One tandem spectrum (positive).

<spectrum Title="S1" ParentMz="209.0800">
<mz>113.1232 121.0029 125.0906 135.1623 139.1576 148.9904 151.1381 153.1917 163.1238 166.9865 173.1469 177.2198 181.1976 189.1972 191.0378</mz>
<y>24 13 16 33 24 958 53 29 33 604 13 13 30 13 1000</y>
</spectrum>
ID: Ion formula probably C11H13O4+. A better scan would help confirm this. Much of the strong signal is not assigned to this ion. Eluted at 11.5 min.

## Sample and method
Organism: Homo sapiens
Mass spectrometer: LTQ Orbitrap Velos
Treatment: mock infection (no virus)
Method: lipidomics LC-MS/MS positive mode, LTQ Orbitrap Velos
Extract: chloroform/methanol lipid phase (MPLEx)
Time: 48 h
Material: hepatocarcinoma cell line cells
Title: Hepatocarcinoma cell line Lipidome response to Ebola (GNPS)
